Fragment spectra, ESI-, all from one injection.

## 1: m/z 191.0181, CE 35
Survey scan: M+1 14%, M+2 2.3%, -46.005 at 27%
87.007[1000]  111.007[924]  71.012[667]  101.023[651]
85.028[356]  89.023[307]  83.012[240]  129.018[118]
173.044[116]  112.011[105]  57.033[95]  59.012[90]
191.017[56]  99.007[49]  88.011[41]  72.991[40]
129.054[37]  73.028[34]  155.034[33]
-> Composition C6H7O7-; not identified further. Much of the strong signal is not assigned to this ion. Retention time: 7.5 min.

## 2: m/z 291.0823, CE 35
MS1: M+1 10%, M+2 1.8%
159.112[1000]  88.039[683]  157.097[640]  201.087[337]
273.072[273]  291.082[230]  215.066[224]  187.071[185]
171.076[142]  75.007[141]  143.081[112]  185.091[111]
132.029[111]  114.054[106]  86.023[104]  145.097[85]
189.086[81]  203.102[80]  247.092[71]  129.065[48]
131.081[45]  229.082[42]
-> EDTA, O=C(O)CN(CCN(CC(=O)O)CC(=O)O)CC(=O)O; C10H16N2O8, [M-H]-. No standard was run. Retention time: 7.6 min.

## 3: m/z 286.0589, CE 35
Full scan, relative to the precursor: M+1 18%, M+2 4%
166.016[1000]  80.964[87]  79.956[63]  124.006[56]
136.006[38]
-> Ion C8H16NO8S-, likely [M-H]- of C8H17NO8S; structure open. Retention time: 7.6 min.

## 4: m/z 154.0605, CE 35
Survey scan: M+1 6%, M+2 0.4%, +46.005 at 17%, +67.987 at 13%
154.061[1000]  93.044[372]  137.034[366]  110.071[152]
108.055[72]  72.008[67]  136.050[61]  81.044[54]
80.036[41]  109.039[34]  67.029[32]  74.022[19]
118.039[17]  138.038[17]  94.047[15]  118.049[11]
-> Mass differences fit NH3 to 137.034, H2O to 136.050, CO2 to 110.071, CH2O2 to 108.055. No confident formula. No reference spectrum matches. Retention time: 6.9 min.

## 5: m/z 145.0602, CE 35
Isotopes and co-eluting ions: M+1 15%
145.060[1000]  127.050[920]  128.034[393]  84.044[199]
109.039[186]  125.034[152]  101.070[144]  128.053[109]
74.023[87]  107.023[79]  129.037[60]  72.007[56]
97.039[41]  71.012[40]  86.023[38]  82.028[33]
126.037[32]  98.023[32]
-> Mass differences fit NH3 to 128.034, H2O to 127.050, 2 H2O to 109.039, CO2 to 101.070. No confident formula. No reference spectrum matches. Retention time: 7.7 min.

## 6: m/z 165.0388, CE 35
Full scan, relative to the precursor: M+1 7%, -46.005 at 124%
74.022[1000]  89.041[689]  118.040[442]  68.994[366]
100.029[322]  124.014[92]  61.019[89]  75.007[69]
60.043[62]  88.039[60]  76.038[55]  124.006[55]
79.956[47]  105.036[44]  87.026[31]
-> Composition C5H9O6-; not identified further. A better scan would help confirm this. Much of the strong signal is not assigned to this ion. Retention time: 7.2 min.

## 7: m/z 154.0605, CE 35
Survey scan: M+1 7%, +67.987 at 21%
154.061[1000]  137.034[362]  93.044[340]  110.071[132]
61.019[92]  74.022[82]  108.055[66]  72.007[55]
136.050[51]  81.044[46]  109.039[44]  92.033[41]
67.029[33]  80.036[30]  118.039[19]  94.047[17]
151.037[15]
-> Mass differences fit NH3 to 137.034, H2O to 136.050, CO2 to 110.071, CH2O2 to 108.055. No confident formula. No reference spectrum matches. Retention time: 7.5 min.

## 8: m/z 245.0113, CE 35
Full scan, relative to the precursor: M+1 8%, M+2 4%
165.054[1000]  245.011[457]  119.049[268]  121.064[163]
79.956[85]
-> Best ion formula, uncertain: C9H9O6S-. This spectrum alone may not be enough to confirm it. Much of the strong signal is not assigned to this ion. Retention time: 7.7 min.

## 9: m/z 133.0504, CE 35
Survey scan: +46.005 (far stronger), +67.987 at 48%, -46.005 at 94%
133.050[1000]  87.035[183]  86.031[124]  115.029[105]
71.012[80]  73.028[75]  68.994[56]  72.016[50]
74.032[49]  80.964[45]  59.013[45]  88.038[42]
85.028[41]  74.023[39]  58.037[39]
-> Best ion formula, uncertain: C5H9O4-. A better scan would help confirm this. Retention time: 7.3 min.

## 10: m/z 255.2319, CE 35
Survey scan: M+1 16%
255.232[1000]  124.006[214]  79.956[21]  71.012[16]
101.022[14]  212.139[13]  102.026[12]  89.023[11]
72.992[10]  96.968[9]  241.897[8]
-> Ion C16H31O2-, likely [M-H]- of C16H32O2; structure open. Retention time: 7.6 min.

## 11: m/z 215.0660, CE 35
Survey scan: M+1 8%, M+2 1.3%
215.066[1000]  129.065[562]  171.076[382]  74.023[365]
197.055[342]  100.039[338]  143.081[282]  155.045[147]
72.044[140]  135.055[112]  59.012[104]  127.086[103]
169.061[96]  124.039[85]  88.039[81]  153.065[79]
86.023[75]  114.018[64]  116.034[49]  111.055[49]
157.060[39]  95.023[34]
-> Mass differences fit H2O to 197.055, CO2 to 171.076, C2H4O2 to 155.045, C3H2O3 to 129.065. No confident formula. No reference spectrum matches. Retention time: 7.7 min.

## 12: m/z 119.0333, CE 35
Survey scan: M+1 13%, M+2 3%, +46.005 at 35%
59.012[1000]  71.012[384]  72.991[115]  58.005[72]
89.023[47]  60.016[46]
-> Composition C4H7O4-; not identified further. Much of the strong signal is not assigned to this ion. Retention time: 7.3 min.

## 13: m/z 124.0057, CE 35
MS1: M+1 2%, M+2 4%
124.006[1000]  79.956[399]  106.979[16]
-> Likely inorganic or metal-containing ion. Retention time: 7.1 min.

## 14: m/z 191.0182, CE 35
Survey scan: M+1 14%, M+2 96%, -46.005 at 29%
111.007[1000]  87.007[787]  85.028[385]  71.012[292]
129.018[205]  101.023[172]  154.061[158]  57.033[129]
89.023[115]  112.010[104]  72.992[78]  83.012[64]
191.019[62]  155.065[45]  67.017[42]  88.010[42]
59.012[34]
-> Composition C6H7O7-; not identified further. A better scan would help confirm this. Much of the strong signal is not assigned to this ion. Retention time: 7.1 min.

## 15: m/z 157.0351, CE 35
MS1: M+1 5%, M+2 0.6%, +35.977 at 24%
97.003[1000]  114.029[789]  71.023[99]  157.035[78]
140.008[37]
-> Best ion formula, uncertain: C4H5N4O3-. This spectrum alone may not be enough to confirm it. Much of the strong signal is not assigned to this ion. Retention time: 7.0 min.

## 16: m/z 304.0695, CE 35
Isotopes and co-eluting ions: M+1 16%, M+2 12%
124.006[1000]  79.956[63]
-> Best ion formula, uncertain: C8H18NO9S-. This ion alone may not settle the call. Much of the strong signal is not assigned to this ion. Retention time: 7.3 min.

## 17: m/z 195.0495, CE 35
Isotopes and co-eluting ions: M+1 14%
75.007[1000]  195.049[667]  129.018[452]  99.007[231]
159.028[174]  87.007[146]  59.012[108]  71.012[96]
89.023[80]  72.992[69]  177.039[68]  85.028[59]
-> Composition C6H11O7-; not identified further. A better scan would help confirm this. Much of the strong signal is not assigned to this ion. Retention time: 7.6 min.

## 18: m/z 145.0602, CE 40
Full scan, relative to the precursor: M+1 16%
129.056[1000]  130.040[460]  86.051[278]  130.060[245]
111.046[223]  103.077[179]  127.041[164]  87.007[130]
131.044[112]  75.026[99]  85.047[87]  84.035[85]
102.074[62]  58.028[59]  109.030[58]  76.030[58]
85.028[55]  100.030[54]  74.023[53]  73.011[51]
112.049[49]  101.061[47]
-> No confident formula. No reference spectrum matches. Retention time: 7.2 min.

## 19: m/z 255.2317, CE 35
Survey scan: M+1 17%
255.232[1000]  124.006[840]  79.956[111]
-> Ion C16H31O2-, likely [M-H]- of C16H32O2; structure open. Retention time: 7.1 min.

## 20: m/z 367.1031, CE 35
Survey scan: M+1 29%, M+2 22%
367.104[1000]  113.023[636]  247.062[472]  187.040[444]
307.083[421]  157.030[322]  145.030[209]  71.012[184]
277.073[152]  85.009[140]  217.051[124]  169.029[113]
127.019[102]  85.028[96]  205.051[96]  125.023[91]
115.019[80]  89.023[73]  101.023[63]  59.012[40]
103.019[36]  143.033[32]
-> Mass differences fit C2H4O2 to 307.083, C6H10O5 to 205.051, C6H12O6 to 187.040. Ranked ion formulas (unconfirmed): C18H15N4O5- (95% of fragment height). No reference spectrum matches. Retention time: 7.4 min.

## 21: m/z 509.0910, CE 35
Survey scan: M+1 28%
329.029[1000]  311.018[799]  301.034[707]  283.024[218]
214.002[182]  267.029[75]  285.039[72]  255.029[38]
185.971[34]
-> Best ion formula, uncertain: C22H21O14-. Retention time: 7.7 min.
Peak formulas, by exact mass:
  m/z 329.029 C16H9O8- loss of C6H12O6
  m/z 301.034 C15H9O7-
  m/z 285.039 C15H9O6-

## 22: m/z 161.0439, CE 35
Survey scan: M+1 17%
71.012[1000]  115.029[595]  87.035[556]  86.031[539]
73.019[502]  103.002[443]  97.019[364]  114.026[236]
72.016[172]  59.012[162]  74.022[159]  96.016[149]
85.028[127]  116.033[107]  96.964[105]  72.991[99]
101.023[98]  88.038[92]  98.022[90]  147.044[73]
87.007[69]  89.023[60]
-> Best ion formula, uncertain: C6H9O5-. A better scan would help confirm this. Much of the strong signal is not assigned to this ion. Retention time: 7.1 min.

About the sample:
Sample origin: Mus musculus
Instrument: Thermo Q Exactive Orbitrap
Time: embryonic day 15
Material: maternal serum
Genotype: wild type dam
Health: normal pregnancy (euglycemic)
Treatment: 13C-glucose infusion of dam for 3 hours
Sample metadata: chromatography: HILIC; SeQuant ZIC-HILIC (150 x 2.1mm,5um)
Study: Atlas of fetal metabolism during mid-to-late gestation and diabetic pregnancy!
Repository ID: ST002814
